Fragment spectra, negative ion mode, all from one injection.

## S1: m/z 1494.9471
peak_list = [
    (290.089,100,"C11H16NO8-"),
    (87.008,61),
    (1494.951,28,"C75H136N3O26- (precursor)"),
    (101.024,14),
    (142.051,11,"C6H8NO3-"),
    (100.040,10,"C4H6NO2-"),
    (89.024,8),
    (126.055,8,"C6H8NO2-"),
    (113.024,8),
    (119.034,7),
    (143.034,7),
    (1203.860,6,"C62H123O21-"),
    (202.071,6),
    (83.013,5),
    (676.661,5),
    (262.093,5,"C10H16NO7-"),
    (170.047,5,"C7H8NO4-"),
    (459.999,4),
    (154.052,4,"C7H8NO3-"),
    (831.515,4),
    (257.861,4),
    (654.025,4),
    (130.980,3)
]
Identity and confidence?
[M-H]- of C75H137N3O26; a weak lead is GM2 d20:1/24:0, CCCCCCCCCCCCCCCC=CC(O)C(COC1OC(CO)C(OC2OC(CO)C(OC3OC(CO)C(O)C(O)C3NC(C)=O)C(OC3(C(=O)O)CC(O)C(NC(C)=O)C(C(O)C(O)CO)O3)C2O)C(O)C1O)NC(=O)CCCCCCCCCCCCCCCCCCCCCCC or something close to it. Observed at 13.0 min. Energy setting: 25.
Possible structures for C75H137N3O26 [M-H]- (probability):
GM2 d18:1/26:0, CCCCCCCCCCCCCC=CC(O)C(COC1OC(CO)C(OC2OC(CO)C(OC3OC(CO)C(O)C(O)C3NC(C)=O)C(OC3(C(=O)O)CC(O)C(NC(C)=O)C(C(O)C(O)CO)O3)C2O)C(O)C1O)NC(=O)CCCCCCCCCCCCCCCCCCCCCCCCC: 0.30
GM2 d20:1/24:0, CCCCCCCCCCCCCCCC=CC(O)C(COC1OC(CO)C(OC2OC(CO)C(OC3OC(CO)C(O)C(O)C3NC(C)=O)C(OC3(C(=O)O)CC(O)C(NC(C)=O)C(C(O)C(O)CO)O3)C2O)C(O)C1O)NC(=O)CCCCCCCCCCCCCCCCCCCCCCC: 0.14
other: 0.56

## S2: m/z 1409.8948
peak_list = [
    (113.024,100,"C5H5O3-"),
    (161.045,90,"C6H9O5-"),
    (101.024,61,"C4H5O3-"),
    (119.035,44,"C4H7O4-"),
    (85.029,43,"C4H5O2-"),
    (100.040,39,"C4H6NO2-"),
    (1106.873,38),
    (1352.408,38),
    (265.257,37),
    (323.156,35,"C23H19N2-"),
    (1195.524,34),
    (1363.883,34),
    (89.024,34,"C3H5O3-"),
    (220.085,31),
    (541.949,29),
    (153.083,29),
    (400.794,29),
    (655.842,29),
    (179.055,28)
]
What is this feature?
Ion formula probably C71H129N2O25-. Observed at 13.1 min. Energy setting: 25.

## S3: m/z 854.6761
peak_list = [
    (808.670,100,"C48H90NO8- (loss of CH2O2)"),
    (646.617,98,"C42H80NO3-"),
    (89.024,73),
    (101.024,46),
    (119.034,43,"C4H7O4-"),
    (113.024,27),
    (179.056,17,"C6H11O6-"),
    (390.375,10,"C26H48NO-"),
    (365.344,9,"C24H45O2-"),
    (161.045,9,"C6H9O5-"),
    (143.035,9,"C6H7O4-"),
    (131.034,5),
    (85.029,4),
    (406.371,4),
    (364.363,4),
    (263.240,3),
    (149.045,3)
]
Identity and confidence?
Ion formula probably C49H92NO10-. This ion alone may not settle the call. Observed at 13.1 min. Energy setting: 25.

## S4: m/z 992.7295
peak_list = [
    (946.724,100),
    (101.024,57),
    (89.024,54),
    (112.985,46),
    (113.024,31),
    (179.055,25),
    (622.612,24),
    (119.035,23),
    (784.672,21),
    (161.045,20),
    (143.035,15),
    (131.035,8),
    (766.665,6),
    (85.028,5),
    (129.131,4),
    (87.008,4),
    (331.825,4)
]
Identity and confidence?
The ion is C53H102NO15-. Observed at 13.1 min. Energy setting: 25.

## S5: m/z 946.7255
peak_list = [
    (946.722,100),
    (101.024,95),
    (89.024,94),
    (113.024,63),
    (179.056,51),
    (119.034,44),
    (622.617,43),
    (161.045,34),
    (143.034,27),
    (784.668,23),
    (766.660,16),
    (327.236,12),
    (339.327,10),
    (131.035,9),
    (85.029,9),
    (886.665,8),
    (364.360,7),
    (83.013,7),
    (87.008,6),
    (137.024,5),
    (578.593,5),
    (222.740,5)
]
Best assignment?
Ion formula probably C52H100NO13-. This ion alone may not settle the call. Observed at 13.1 min. Energy setting: 25.

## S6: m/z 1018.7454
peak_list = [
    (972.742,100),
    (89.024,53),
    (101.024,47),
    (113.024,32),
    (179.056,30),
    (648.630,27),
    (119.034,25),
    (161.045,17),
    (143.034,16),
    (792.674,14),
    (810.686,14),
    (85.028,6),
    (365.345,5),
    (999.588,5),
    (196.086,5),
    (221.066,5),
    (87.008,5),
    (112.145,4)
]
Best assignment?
The ion is C55H104NO15-. Observed at 13.1 min. Energy setting: 25.

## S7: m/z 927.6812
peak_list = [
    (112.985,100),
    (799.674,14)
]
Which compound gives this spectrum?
The ion is C49H97N2NaO10P-. This ion alone may not settle the call. Observed at 13.1 min. Energy setting: 25.

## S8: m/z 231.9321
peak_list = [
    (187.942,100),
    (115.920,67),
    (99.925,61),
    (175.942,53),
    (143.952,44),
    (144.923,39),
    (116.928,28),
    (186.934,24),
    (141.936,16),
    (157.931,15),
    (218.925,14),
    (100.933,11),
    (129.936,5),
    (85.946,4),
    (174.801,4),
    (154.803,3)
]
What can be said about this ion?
Likely inorganic or metal-containing ion. Observed at 13.1 min. Energy setting: 25.

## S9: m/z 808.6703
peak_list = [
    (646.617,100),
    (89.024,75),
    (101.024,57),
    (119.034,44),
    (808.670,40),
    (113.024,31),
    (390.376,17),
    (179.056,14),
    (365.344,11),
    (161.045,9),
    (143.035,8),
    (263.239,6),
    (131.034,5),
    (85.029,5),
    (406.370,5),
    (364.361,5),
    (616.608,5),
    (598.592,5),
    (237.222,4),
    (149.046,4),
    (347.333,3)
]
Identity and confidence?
[M-H]- of HexCer 42:2;O2, C48H91NO8. Observed at 13.1 min. Energy setting: 25.

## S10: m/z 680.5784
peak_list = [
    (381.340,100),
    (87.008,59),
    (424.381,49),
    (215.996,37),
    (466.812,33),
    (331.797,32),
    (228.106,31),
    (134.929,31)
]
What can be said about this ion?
The ion is C42H79ClNO3-. This ion alone may not settle the call. Observed at 13.1 min. Energy setting: 25.

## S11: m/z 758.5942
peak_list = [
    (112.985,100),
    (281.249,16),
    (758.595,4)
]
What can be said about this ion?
The ion is C44H79F3NO5-. This ion alone may not settle the call. Observed at 13.1 min. Energy setting: 25.

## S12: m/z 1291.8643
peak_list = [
    (290.089,100,"C11H16NO8-"),
    (87.008,34),
    (1291.868,27,"C67H123N2O21- (precursor)"),
    (301.952,11,"C4H2N2O14-•"),
    (126.056,5,"C6H8NO2-"),
    (113.024,5,"C5H5O3-"),
    (152.165,5),
    (89.023,5),
    (300.002,4),
    (194.231,4)
]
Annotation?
[M-H]- of C67H124N2O21; a weak lead is GM3 d20:1/24:0, CCCCCCCCCCCCCCCC=CC(O)C(COC1OC(CO)C(OC2OC(CO)C(O)C(OC3(C(=O)O)CC(O)C(NC(C)=O)C(C(O)C(O)CO)O3)C2O)C(O)C1O)NC(=O)CCCCCCCCCCCCCCCCCCCCCCC or something close to it. Class: Sphingolipids. A better scan would help confirm this. Observed at 13.1 min. Energy setting: 25.
Possible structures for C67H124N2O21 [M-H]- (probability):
GM3 d18:1/26:0, CCCCCCCCCCCCCC=CC(O)C(COC1OC(CO)C(OC2OC(CO)C(O)C(OC3(C(=O)O)CC(O)C(NC(C)=O)C(C(O)C(O)CO)O3)C2O)C(O)C1O)NC(=O)CCCCCCCCCCCCCCCCCCCCCCCCC: 0.15
GM3 d20:1/24:0, CCCCCCCCCCCCCCCC=CC(O)C(COC1OC(CO)C(OC2OC(CO)C(O)C(OC3(C(=O)O)CC(O)C(NC(C)=O)C(C(O)C(O)CO)O3)C2O)C(O)C1O)NC(=O)CCCCCCCCCCCCCCCCCCCCCCC: 0.08
CCCCCCCCCCCCC=CC(O)C(COC1OC(CO)C(OC2OC(CO)C(O)C(OC3(C(=O)O)CC(O)C(NC(C)=O)C(C(O)C(O)CO)O3)C2O)C(O)C1O)NC(=O)CCCCCCCCCCCCCCCCCCCCCCCCCC: 0.03
CCCCCCCCCCCCCCCCCCCCCCCC=CC(O)C(COC1OC(CO)C(OC2OC(CO)C(O)C(OC3(C(=O)O)CC(O)C(NC(C)=O)C(C(O)C(O)CO)O3)C2O)C(O)C1O)NC(=O)CCCCCCCCCCCCCCC: 0.03
other: 0.71

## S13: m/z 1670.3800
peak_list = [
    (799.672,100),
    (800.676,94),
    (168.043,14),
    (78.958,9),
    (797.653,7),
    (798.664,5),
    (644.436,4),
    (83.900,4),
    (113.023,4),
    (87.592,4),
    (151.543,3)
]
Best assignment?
Ion formula probably C100H185N2O16-. This ion alone may not settle the call. Much of the strong signal is not assigned to this ion. Observed at 13.1 min. Energy setting: 25.

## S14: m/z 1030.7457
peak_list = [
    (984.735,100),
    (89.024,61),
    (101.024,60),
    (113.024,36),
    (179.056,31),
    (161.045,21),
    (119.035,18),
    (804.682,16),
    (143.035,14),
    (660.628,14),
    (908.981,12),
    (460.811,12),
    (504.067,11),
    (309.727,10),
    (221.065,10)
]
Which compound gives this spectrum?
The ion is C56H104NO15-. Observed at 13.1 min. Energy setting: 25.

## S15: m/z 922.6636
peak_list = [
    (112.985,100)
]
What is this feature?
Ion formula probably C50H91F3NO10-. This ion alone may not settle the call. Observed at 13.1 min. Energy setting: 25.

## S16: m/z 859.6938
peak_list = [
    (799.673,100,"C46H92N2O6P- (loss of C2H4O2)"),
    (168.043,21,"C4H11NO4P-"),
    (78.958,6)
]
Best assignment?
C48H96N2O8P-; most likely C47H95N2O6P as [M+HCOO]-. No structure assigned. Observed at 13.2 min. Energy setting: 25.

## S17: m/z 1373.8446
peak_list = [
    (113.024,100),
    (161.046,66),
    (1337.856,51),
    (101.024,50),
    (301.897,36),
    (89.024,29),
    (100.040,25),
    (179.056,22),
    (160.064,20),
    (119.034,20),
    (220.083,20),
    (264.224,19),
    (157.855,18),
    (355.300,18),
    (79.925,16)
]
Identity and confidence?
Ion formula probably C68H126ClN2O23-. Observed at 13.2 min. Energy setting: 25.

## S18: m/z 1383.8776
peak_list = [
    (113.024,100),
    (1337.872,70,"C68H125N2O23- (loss of CH2O2)"),
    (161.045,67,"C6H9O5-"),
    (101.024,50),
    (119.034,32,"C4H7O4-"),
    (89.024,30),
    (100.040,27,"C4H6NO2-"),
    (143.034,24,"C6H7O4-"),
    (220.083,20,"C8H14NO6-"),
    (179.056,19,"C6H11O6-"),
    (221.068,16,"C8H13O7-"),
    (85.029,14),
    (810.687,12),
    (160.061,11,"C6H10NO4-"),
    (95.013,10,"C5H3O2-"),
    (648.634,9),
    (424.148,8),
    (1134.798,8),
    (972.741,8,"C54H102NO13-"),
    (125.024,7,"C6H5O3-"),
    (202.073,6,"C8H12NO5-"),
    (263.079,6,"C10H15O8-"),
    (87.008,6,"C3H3O3-"),
    (131.035,5,"C5H7O4-"),
    (142.050,5),
    (154.051,4,"C7H8NO3-"),
    (448.149,4),
    (97.029,4)
]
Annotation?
The ion is C69H127N2O25-. Observed at 13.2 min. Energy setting: 25.

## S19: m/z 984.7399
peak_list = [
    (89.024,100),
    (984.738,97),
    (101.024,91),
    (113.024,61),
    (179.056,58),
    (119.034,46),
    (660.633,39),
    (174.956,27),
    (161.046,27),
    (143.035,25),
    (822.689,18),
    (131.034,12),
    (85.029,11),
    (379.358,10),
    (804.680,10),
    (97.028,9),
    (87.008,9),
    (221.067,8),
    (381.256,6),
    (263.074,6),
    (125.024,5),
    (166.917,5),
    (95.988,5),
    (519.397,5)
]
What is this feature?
The ion is C55H102NO13-. Observed at 13.2 min. Energy setting: 25.

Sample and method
Organism or sample type: Homo sapiens
MS platform: ABI Sciex 6600 TripleTOF
Preparation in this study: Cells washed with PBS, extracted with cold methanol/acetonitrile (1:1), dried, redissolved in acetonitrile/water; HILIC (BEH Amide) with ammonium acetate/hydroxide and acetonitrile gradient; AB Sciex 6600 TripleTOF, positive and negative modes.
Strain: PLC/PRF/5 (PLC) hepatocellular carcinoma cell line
Material: Cultured cells
Genotype: wild type
Sample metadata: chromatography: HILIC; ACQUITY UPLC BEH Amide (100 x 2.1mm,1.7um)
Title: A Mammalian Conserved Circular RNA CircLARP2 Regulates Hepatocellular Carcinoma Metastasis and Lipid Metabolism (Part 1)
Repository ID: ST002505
